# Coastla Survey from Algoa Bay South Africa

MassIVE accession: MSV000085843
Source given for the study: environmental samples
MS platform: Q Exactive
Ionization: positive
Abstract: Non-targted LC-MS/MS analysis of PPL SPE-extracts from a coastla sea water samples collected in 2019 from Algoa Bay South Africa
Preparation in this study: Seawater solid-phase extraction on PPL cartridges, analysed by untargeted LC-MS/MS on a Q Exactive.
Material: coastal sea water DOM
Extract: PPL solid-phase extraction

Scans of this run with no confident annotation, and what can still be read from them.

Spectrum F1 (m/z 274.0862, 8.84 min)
tall [>50%]: 274.0863 [precursor] | medium [10-50%]: 88.0763 / 106.0866 / 246.0914 [C17H12NO+ (loss of CO)] / 256.2635 | short [<10%]: 102.0919 / 105.0340 [C7H5O+] / 168.0445 [C11H6NO+] / 218.0967 [C16H12N+ (loss of C2O2)] / 256.0757 [C18H10NO+ (loss of H2O)]
Annotation?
Ion C18H12NO2+, likely [M+H]+ of C18H11NO2; structure open.
Structure candidates for C18H11NO2 [M+H]+, most likely first: 2-(1H-indol-3-yl)naphthalene-1,4-dione, O=C1C=C(c2c[nH]c3ccccc23)C(=O)c2ccccc21, p=0.12 | 1-phenyl-9H-carbazole-3,4-dione, O=C1C=C(c2ccccc2)c2[nH]c3ccccc3c2C1=O, p=0.06 | Quinoline Yellow SS, O=C1c2ccccc2C(=O)C1c1ccc2ccccc2n1, p=0.05 | O=C1C=C(c2ccccc2)C(=O)c2c1[nH]c1ccccc21 (in silico), p=0.05 | something else, p=0.72

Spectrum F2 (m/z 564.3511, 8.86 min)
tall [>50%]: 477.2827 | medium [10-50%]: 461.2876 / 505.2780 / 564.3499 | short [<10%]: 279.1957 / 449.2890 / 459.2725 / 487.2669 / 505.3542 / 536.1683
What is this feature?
Formula candidates: C35H50NO3S+, score 0.81. Top candidate: [M+H]+ of C35H49NO3S. Under C35H50NO3S+: peaks explained: 505.2780 C32H41O3S+, 487.2669 C32H39O2S+, 477.2827 C31H41O2S+, 461.2876 C31H41OS+, 449.2890 C30H41OS+. Precursor loses C3H9N to 505.2780.

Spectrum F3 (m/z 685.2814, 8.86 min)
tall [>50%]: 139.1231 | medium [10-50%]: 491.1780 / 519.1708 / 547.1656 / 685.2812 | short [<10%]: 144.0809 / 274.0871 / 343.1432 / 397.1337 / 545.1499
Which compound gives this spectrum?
Formula candidates: C31H45N2O15+, score 0.28. By mass alone: 144.0809 C10H10N+, 139.1231 C8H15N2+.

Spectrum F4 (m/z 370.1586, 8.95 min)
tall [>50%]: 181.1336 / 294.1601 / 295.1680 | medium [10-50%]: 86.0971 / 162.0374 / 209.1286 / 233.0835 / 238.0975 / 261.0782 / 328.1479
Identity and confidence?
Formula candidates: C20H24N3O2S+, score 0.84. Top candidate: [M+H]+ of C20H23N3O2S. Under C20H24N3O2S+: fragment formulas: 328.1479 C18H22N3OS+, 294.1601 C18H20N3O+, 238.0975 C14H12N3O+, 209.1286 C11H17N2O2+, 181.1336 C10H17N2O+, 162.0374 C9H8NS+, 86.0971 C5H12N+. Precursor loses C2H2O to 328.1479.

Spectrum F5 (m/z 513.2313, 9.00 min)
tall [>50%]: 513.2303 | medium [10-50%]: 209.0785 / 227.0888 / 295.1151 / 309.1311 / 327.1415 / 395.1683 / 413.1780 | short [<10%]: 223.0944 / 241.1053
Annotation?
Not annotated.

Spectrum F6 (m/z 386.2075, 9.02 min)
tall [>50%]: 126.0916 [C7H12NO+] / 200.1283 [C10H18NO3+] | medium [10-50%]: 115.0869 [C5H11N2O+] / 130.0653 [C9H8N+] / 159.0918 [C10H11N2+] / 168.1021 [C9H14NO2+] | short [<10%]: 132.0810 [C9H10N+] / 214.1078 [C10H16NO4+] / 228.1232 [C11H18NO4+] / 338.1866 [C20H24N3O2+ (loss of CH4O2)]
What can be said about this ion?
Ion formula probably C21H28N3O4+.

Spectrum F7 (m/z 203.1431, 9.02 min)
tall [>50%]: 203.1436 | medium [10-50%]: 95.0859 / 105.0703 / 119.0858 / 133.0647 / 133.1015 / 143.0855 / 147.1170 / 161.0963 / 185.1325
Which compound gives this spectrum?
Precursor loses H2O to 185.1325, C3H6 to 161.0963. By mass alone: 147.1170 C11H15+, 143.0855 C11H11+, 133.1015 C10H13+, 133.0647 C9H9O+, 119.0858 C9H11+, 105.0703 C8H9+, 95.0859 C7H11+.

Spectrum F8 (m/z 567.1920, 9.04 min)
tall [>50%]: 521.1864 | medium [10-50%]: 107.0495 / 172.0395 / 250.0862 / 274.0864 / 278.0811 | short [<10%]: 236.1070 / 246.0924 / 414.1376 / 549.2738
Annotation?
Formula candidates: C36H27N2O5+, score 0.70. Top candidate: [M+H]+ of C36H26N2O5. Under C36H27N2O5+: assigned ions: 521.1864 C35H25N2O3+, 278.0811 C17H12NO3+, 274.0864 C18H12NO2+, 250.0862 C16H12NO2+, 172.0395 C10H6NO2+, 107.0495 C7H7O+. Precursor loses CH2O2 to 521.1864.

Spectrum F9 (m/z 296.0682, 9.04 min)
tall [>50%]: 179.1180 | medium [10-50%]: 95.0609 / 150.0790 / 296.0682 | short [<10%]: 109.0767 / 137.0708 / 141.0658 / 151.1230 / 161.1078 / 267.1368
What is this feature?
By mass alone: 141.0658 C6H9N2O2+, 137.0708 C7H9N2O+, 95.0609 C5H7N2+.

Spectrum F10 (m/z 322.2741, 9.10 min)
tall [>50%]: 107.0495 [C7H7O+] | medium [10-50%]: 198.2217 [C13H28N+] / 273.0784 / 274.0861 / 276.0477 / 304.0427 / 304.2634 [C20H34NO+ (loss of H2O)] / 322.2736 [precursor] | short [<10%]: 233.0834 / 278.0632
Identity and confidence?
Tentatively Vitroprocine C, CCCCCCCCCCCC(O)C(N)Cc1ccc(O)cc1 or a related isomer (C20H35NO2, [M+H]+).
Structure candidates for C20H35NO2 [M+H]+, most likely first: Vitroprocine C, CCCCCCCCCCCC(O)C(N)Cc1ccc(O)cc1, p=0.41 | something else, p=0.59

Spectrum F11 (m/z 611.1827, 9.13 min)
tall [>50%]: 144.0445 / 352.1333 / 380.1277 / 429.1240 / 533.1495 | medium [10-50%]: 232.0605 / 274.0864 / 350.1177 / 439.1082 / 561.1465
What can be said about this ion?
Unassigned.

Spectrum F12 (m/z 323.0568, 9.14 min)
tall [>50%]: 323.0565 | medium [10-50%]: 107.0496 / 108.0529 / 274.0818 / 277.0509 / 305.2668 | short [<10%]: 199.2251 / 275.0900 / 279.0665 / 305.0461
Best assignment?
The ion is C18H12NO3S+. What was isolated is the M+1 isotope of that ion.

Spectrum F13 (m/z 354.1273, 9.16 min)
tall [>50%]: 150.0776 / 307.0775 [C17H13N3OS+•] / 336.1165 [C19H18N3OS+ (loss of H2O)] / 339.1039 [C18H17N3O2S+•] / 354.1272 [precursor] | medium [10-50%]: 293.0619 [C16H11N3OS+•] / 306.0696 [C17H12N3OS+ (loss of C2H8O)] / 313.1777 / 321.0934 [C18H15N3OS+•] | short [<10%]: 292.0545 [C16H10N3OS+ (loss of C3H10O)]
Best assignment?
Ion C19H20N3O2S+, likely [M+H]+ of C19H19N3O2S; structure open.

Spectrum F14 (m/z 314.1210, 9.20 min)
tall [>50%]: 220.1122 [C16H14N+ (loss of C2H6O2S)] / 248.1071 [C17H14NO+ (loss of CH6OS)] / 249.1149 [C17H15NO+•] / 296.1105 [C18H18NOS+ (loss of H2O)] | medium [10-50%]: 143.0857 [C11H11+] / 146.0601 [C9H8NO+] / 179.0401 [C9H9NOS+•] / 192.0478 [C10H10NOS+] / 205.0556 [C11H11NOS+•] / 314.1204 [precursor]
What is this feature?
Ion C18H20NO2S+, likely [M+H]+ of C18H19NO2S; structure open.

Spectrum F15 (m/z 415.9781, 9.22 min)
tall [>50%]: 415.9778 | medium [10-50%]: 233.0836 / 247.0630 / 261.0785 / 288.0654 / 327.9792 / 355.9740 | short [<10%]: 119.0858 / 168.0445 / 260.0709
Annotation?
By mass alone: 119.0858 C9H11+.

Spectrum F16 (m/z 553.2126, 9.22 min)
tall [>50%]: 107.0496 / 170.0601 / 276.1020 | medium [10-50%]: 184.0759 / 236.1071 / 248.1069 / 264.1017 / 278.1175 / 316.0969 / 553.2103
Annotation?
Formula candidates: C36H29N2O4+, score 0.42. By mass alone: 107.0496 C7H7O+.

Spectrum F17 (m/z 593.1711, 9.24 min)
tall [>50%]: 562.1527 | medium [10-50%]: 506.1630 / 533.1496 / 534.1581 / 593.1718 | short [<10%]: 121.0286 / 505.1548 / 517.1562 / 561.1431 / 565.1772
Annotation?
Formula candidates: C37H25N2O6+, score 0.12.

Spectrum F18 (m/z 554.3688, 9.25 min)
tall [>50%]: 252.1441 [C10H22NO6+] / 554.3696 [precursor] | medium [10-50%]: 84.0814 [C5H10N+] / 107.0496 [C7H7O+] / 118.0867 [C5H12NO2+] / 170.0600 [C11H8NO+] / 303.2319 [C20H31O2+] / 433.2927 / 510.3791 [C29H52NO6+ (loss of CO2)] / 536.3575
What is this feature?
Ion formula probably C30H52NO8+.

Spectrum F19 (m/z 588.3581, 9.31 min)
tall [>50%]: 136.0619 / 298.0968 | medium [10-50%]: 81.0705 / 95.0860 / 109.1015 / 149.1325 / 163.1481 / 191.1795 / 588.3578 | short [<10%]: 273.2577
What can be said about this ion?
Formula candidates: C31H50N5O4S+, score 0.33. By mass alone: 163.1481 C12H19+, 149.1325 C11H17+, 136.0619 C5H6N5+, 109.1015 C8H13+, 95.0860 C7H11+, 81.0705 C6H9+. Often a marker: 136.0619 (protonated adenine); isomers are possible.

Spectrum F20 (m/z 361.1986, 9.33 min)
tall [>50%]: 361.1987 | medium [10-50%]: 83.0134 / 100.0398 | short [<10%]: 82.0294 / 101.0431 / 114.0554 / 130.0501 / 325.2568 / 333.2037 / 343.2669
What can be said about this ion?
Ion formula probably C19H30NaO5+. This ion alone may not settle the call.

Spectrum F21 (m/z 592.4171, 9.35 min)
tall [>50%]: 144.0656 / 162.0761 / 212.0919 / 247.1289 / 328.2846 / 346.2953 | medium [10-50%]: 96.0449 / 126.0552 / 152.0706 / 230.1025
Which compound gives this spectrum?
Formula candidates: C29H58N3O9+, score 0.51. Under C29H58N3O9+: fragments: 346.2953 C19H40NO4+, 328.2846 C19H38NO3+, 247.1289 C10H19N2O5+, 230.1025 C10H16NO5+, 212.0919 C10H14NO4+, 162.0761 C6H12NO4+, 152.0706 C8H10NO2+, 144.0656 C6H10NO3+, 126.0552 C6H8NO2+, 96.0449 C5H6NO+.

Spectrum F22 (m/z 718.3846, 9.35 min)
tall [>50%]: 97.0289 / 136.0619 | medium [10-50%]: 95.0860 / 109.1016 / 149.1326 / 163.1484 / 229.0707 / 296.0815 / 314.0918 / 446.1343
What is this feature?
By mass alone: 163.1484 C12H19+, 149.1326 C11H17+, 136.0619 C5H6N5+, 109.1016 C8H13+, 97.0289 C5H5O2+, 95.0860 C7H11+. Often a marker: 136.0619 (protonated adenine); isomers are possible.

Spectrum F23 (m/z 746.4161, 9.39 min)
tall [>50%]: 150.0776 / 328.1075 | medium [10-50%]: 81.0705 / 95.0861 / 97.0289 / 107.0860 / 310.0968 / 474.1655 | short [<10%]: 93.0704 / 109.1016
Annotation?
By mass alone: 150.0776 C6H8N5+, 109.1016 C8H13+, 107.0860 C8H11+, 97.0289 C5H5O2+, 95.0861 C7H11+, 93.0704 C7H9+, 81.0705 C6H9+.

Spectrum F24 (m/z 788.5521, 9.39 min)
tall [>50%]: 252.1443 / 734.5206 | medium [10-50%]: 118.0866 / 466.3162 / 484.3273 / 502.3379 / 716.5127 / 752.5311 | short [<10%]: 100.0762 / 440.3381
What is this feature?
Precursor loses 2 H2O to 752.5311, 3 H2O to 734.5206. By mass alone: 118.0866 C5H12NO2+, 100.0762 C5H10NO+.

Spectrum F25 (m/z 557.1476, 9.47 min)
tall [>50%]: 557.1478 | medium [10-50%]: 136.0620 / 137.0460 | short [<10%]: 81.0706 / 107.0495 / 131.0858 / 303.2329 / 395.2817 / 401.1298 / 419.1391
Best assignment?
The ion is C35H22N2NaO4+. This ion alone may not settle the call.

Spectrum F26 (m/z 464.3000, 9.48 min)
tall [>50%]: 446.2892 [C25H37N5NaO+ (loss of H2O)] / 464.2997 [precursor] | medium [10-50%]: 97.0653 [C6H9O+] / 101.0602 [C5H9O2+] / 115.0757 [C6H11O2+] / 174.0388 [C5H5N5NaO+] | short [<10%]: 83.0498 [C5H7O+] / 186.0387 [C6H5N5NaO+] / 197.1174 / 215.1277 [C10H16N4Na+]
Which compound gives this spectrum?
Ion C25H39N5NaO2+, likely [M+Na]+ of C25H39N5O2; structure open. This ion alone may not settle the call.

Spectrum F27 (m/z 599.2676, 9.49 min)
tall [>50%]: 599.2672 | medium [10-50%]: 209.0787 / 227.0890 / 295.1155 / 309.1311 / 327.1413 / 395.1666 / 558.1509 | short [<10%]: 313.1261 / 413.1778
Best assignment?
Unassigned.

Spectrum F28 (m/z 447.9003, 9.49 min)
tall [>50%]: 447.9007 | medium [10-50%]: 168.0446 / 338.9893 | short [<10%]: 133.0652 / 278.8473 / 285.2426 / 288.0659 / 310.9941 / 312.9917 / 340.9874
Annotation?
No confident match or formula.

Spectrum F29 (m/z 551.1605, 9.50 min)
tall [>50%]: 144.0445 [C9H6NO+] / 274.0862 / 314.0809 / 507.1703 [C26H27N4O5S+ (loss of CO2)] / 523.1646 [C26H27N4O6S+ (loss of CO)] / 533.1500 [C27H25N4O6S+ (loss of H2O)] / 551.1613 [precursor] | medium [10-50%]: 121.0288 [C7H5O2+] / 417.1246 [C19H21N4O5S+] / 505.1546 [C26H25N4O5S+ (loss of CH2O2)]
What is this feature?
Ion formula probably C27H27N4O7S+.

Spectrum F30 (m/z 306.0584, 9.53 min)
tall [>50%]: 306.0583 [precursor] | medium [10-50%]: 246.0914 [C17H12NO+ (loss of COS)] / 278.0634 [C17H12NOS+ (loss of CO)] | short [<10%]: 217.0887 [C16H11N+•] / 233.0836 [C16H11NO+•] / 234.0913 [C16H12NO+ (loss of C2OS)] / 245.0836 [C17H11NO+•] / 250.0686 [C16H12NS+ (loss of C2O2)] / 260.0526 [C17H10NS+ (loss of CH2O2)] / 288.0476 [C18H10NOS+ (loss of H2O)]
Best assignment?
Ion C18H12NO2S+, likely [M+H]+ of C18H11NO2S; structure open.

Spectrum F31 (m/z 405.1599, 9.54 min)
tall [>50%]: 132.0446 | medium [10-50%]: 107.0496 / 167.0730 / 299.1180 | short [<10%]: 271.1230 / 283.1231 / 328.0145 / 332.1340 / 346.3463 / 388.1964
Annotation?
Formula candidates: C27H21N2O2+, score 0.85. Top candidate: [M+H]+ of C27H20N2O2. Under C27H21N2O2+: main product ions: 299.1180 C20H15N2O+, 283.1231 C20H15N2+, 271.1230 C19H15N2+, 132.0446 C8H6NO+, 107.0496 C7H7O+.

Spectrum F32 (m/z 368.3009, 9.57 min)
tall [>50%]: 89.0603 [C4H9O2+] | medium [10-50%]: 123.1171 [C9H15+] / 133.0861 [C6H13O3+] / 239.1491 [C10H23O6+] / 351.2741 [C18H39O6+ (loss of NH3)] | short [<10%]: 81.0706 [C6H9+] / 107.0860 [C8H11+] / 109.1016 [C8H13+] / 177.1124 [C8H17O4+] / 201.1850 [C12H25O2+]
What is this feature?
Tentatively 3,6,9,12,15-Pentaoxatricosan-1-ol, CCCCCCCCOCCOCCOCCOCCOCCO (C18H38O6, [M+NH4]+). Class: Organooxygen compounds.
Structure candidates for C18H38O6 [M+NH4]+, most likely first: 3,6,9,12,15-Pentaoxatricosan-1-ol, CCCCCCCCOCCOCCOCCOCCOCCO, p=0.68 | something else, p=0.32

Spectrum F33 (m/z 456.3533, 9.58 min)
tall [>50%]: 89.0603 [C4H9O2+] / 133.0861 [C6H13O3+] | medium [10-50%]: 177.1121 [C8H17O4+] / 439.3268 [C22H47O8+ (loss of NH3)] | short [<10%]: 113.1329 [C8H17+] / 117.0916 [C6H13O2+] / 157.1586 / 201.1847 [C12H25O2+] / 245.2106 / 327.2010
Which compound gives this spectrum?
Tentatively CCCCCCCCOCCOCCOCCOCCOCCOCCOCCO (C22H46O8, [M+NH4]+).
Structure candidates for C22H46O8 [M+NH4]+, most likely first: CCCCCCCCOCCOCCOCCOCCOCCOCCOCCO, p=0.50 | CCCCC(CC)COCCOCCOCCOCCOCCOCCOCCO, p=0.07 | something else, p=0.43

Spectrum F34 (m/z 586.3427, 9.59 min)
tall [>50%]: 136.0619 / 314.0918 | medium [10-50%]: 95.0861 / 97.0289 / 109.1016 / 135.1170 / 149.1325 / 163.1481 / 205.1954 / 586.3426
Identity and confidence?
Formula candidates: C31H48N5O4S+, score 0.09. By mass alone: 163.1481 C12H19+, 149.1325 C11H17+, 136.0619 C5H6N5+, 135.1170 C10H15+, 109.1016 C8H13+, 97.0289 C5H5O2+, 95.0861 C7H11+. Often a marker: 136.0619 (protonated adenine); isomers are possible.
